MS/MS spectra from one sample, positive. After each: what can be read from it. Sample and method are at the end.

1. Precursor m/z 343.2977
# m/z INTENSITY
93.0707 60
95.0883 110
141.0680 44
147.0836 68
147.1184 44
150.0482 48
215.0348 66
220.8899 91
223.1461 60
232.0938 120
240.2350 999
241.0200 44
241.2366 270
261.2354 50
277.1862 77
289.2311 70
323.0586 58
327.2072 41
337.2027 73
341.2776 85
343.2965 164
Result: Composition C19H39N2O3+; not identified further. A better scan would help confirm this. Much of the strong signal is not assigned to this ion. tR 282 s.

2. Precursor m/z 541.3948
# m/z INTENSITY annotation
85.0655 57 C5H9O+
85.0851 45
99.0795 74
102.0680 60
115.0755 146 C6H11O2+
116.0770 52
117.0911 999 C6H13O2+
118.0956 143
119.1000 46
123.1164 93 C9H15+
135.1086 64
145.1042 46
163.1159 52
175.1347 746
177.0889 57
200.1142 45
233.1755 211 C12H25O4+
253.1463 50
283.1743 53 C12H27O7+
291.2207 127
301.1449 48
305.1619 55
320.9443 52
329.1412 46
352.6558 50
365.2026 72
385.1422 53
421.2419 53
436.3664 48
448.1584 48
451.1987 52
517.1608 57
539.1608 72
539.2125 113
539.2537 64
541.3986 229 precursor
Result: Likely PPG (9), CC(O)COC(C)COC(C)COC(C)COC(C)COC(C)COC(C)COC(C)COC(C)CO (C27H56O10, [M+H]+). Likely class: Organooxygen compounds. tR 283 s.
Chance of each structure for C27H56O10 [M+H]+: PPG (9), CC(O)COC(C)COC(C)COC(C)COC(C)COC(C)COC(C)COC(C)COC(C)CO, p=0.83; not listed, p=0.17

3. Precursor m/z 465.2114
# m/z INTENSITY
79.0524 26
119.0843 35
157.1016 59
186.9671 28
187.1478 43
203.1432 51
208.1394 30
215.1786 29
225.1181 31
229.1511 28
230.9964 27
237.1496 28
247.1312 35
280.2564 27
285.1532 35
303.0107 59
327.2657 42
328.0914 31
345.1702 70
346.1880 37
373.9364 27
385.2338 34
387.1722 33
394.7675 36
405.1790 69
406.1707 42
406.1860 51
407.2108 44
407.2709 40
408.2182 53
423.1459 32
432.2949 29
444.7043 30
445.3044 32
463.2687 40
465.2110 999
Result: Best ion formula, uncertain: C22H34NaO9+. A better scan would help confirm this. tR 287 s.

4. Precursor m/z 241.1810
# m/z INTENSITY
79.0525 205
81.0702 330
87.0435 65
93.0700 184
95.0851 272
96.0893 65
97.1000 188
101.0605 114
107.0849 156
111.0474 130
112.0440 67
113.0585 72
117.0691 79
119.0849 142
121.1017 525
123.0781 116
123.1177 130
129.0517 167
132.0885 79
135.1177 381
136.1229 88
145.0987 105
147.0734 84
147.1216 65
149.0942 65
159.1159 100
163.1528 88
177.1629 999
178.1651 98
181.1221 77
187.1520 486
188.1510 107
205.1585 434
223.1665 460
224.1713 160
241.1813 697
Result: Best ion formula, uncertain: C14H25O3+. A better scan would help confirm this. tR 289 s.

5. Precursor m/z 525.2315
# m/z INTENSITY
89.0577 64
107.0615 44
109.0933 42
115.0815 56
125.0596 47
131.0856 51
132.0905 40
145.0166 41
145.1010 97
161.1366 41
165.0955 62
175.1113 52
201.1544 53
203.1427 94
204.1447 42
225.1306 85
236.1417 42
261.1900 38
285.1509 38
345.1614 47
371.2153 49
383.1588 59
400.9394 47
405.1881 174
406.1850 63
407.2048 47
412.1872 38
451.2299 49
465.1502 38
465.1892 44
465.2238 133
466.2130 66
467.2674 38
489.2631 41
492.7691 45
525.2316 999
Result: Best ion formula, uncertain: C24H38NaO11+. A better scan would help confirm this. tR 290 s.

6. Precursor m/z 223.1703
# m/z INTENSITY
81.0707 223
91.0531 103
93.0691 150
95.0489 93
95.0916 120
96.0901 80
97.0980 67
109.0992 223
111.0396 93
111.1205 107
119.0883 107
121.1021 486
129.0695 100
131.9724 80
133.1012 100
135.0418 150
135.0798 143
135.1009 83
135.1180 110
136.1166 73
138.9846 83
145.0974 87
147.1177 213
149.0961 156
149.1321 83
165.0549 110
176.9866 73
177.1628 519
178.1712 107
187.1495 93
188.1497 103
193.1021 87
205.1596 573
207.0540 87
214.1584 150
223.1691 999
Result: Composition C14H23O2+; not identified further. tR 291 s.

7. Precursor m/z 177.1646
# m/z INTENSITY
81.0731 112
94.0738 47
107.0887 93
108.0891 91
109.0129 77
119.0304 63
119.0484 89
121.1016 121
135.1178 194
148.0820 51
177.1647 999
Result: Best ion formula, uncertain: C13H21+. tR 292 s.

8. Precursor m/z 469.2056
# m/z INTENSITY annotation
79.0539 9 C6H7+
81.0666 16
85.0659 17 C5H9O+
95.0869 9
105.0715 15
118.0825 11
119.0830 26
127.0777 10
143.0841 9
146.0883 10
147.1165 113 C11H15+
148.1220 25
182.0577 9
194.9831 10
247.1095 9
250.1145 10
285.1093 9
287.1642 14 C18H23O3+ loss of C3H11NaO7
289.1516 18
295.2344 11
349.1632 28 C17H26NaO6+ loss of C4H8O4
349.1978 15 C18H30NaO5+ loss of C3H4O5
365.2763 9
387.2005 14
407.2144 16
409.0992 10
409.1844 85 C19H30NaO8+ loss of C2H4O2
409.2352 10
410.1981 29
430.8860 11
433.2895 10
447.1759 12
449.3421 10
467.2229 132
467.2650 44
469.2056 999 precursor
Result: Best ion formula, uncertain: C21H34NaO10+. tR 292 s.

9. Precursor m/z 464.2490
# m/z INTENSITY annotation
91.0502 60
105.0717 115
109.0652 44 C7H9O+
117.0694 69 C9H9+
119.0863 129 C9H11+
120.0878 84
121.1000 55
125.9800 62
147.1180 999 C11H15+
148.1240 79
161.8864 60
163.1126 52 C11H15O+
163.1484 77 C12H19+
167.1139 55
205.1557 54
207.1375 120 C13H19O2+
216.0611 52
223.1767 64
227.1306 50
241.1823 50
247.1803 45
249.1657 44
265.1837 50
278.0153 45
302.1594 55 C14H24NO6+ loss of C7H14O4
327.1833 172 C20H25NO3+•
343.1272 47
345.1544 45 C16H25O8+ loss of C5H13NO2
347.1844 45 C20H27O5+ loss of CH11NO5
377.1355 54
387.2003 427 C19H31O8+ loss of C2H7NO2
388.2029 52
426.1779 47
441.2028 54
447.1637 57
461.2747 49
Result: Best ion formula, uncertain: C21H38NO10+. A better scan would help confirm this. tR 292 s.

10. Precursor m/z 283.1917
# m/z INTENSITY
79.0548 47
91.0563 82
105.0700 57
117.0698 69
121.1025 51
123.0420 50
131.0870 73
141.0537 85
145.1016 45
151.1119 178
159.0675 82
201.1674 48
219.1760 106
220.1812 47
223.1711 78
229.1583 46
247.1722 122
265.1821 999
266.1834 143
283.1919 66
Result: Best ion formula, uncertain: C16H27O4+. tR 293 s.

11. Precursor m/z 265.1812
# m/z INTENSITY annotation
79.0530 30
81.0336 20 C5H5O+ loss of C11H20O2
81.0701 40 C6H9+ loss of C10H16O3
91.0571 18
93.0715 26
95.0497 49 C6H7O+ loss of C10H18O2
107.0865 22 C8H11+ loss of C8H14O3
108.0927 16
117.0691 23 C9H9+ loss of C7H16O3
119.0865 37 C9H11+ loss of C7H14O3
121.1005 24 C9H13+ loss of C7H12O3
123.0453 25 C7H7O2+ loss of C9H18O
123.1179 46 C9H15+ loss of C7H10O3
125.0659 26
131.0846 45
133.1030 15
135.0446 18 C8H7O2+ loss of C8H18O
141.0560 16
143.0832 15
147.1186 30
151.1132 106
158.9949 15
159.0661 18
159.0916 17
163.1131 21 C11H15O+ loss of C5H10O2
166.1326 16
169.0865 18 C9H13O3+ loss of C7H12
177.0936 20
178.0961 15
187.1521 26
201.1666 51
219.1743 187 C15H23O+ loss of CH2O2
220.1388 16
220.1808 20
247.1717 55
265.1803 999 precursor
Result: Best ion formula, uncertain: C16H25O3+. tR 294 s.

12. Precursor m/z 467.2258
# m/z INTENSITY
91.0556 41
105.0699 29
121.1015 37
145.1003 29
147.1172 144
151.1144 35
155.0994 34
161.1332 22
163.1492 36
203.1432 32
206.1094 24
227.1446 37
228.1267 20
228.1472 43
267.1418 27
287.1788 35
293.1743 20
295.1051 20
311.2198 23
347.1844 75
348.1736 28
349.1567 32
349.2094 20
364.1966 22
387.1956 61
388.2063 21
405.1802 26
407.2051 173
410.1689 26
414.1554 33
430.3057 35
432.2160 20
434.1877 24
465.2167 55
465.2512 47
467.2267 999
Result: Best ion formula, uncertain: C22H36NaO9+. tR 294 s.

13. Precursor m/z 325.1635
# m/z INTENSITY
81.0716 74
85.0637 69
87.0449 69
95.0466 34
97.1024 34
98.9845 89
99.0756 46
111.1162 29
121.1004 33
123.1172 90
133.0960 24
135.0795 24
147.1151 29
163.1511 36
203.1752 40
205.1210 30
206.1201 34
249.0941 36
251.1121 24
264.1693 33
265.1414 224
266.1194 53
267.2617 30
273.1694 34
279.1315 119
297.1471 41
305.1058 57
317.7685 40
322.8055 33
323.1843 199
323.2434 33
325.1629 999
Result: Best ion formula, uncertain: C15H26NaO6+. tR 295 s.

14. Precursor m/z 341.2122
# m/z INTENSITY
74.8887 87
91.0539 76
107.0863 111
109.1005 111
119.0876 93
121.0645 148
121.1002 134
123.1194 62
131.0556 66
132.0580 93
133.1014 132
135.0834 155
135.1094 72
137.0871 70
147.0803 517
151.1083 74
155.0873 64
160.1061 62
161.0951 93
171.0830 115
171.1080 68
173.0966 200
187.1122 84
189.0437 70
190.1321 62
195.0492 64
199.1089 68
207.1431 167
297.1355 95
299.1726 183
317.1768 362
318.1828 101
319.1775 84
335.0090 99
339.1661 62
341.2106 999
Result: Composition C22H29O3+; not identified further. tR 296 s.

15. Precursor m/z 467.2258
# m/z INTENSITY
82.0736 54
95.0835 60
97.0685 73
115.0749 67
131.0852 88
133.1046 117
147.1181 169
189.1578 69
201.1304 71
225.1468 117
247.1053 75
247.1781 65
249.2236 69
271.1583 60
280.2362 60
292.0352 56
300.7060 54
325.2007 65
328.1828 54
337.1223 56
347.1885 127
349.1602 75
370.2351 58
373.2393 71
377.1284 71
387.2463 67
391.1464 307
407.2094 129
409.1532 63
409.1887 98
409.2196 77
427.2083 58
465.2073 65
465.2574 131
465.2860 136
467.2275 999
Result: Best ion formula, uncertain: C22H36NaO9+. A better scan would help confirm this. tR 296 s.

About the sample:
Species: Homo sapiens
Instrument: maXis
Study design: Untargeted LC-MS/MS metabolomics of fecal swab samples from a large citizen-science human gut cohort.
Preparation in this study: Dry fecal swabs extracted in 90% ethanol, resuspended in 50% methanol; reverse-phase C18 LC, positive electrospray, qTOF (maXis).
Clinical group: unhealthy (not otherwise specified)
Material: feces
Extract: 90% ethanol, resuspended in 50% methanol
Dataset: AmericanGut3K dataset
Repository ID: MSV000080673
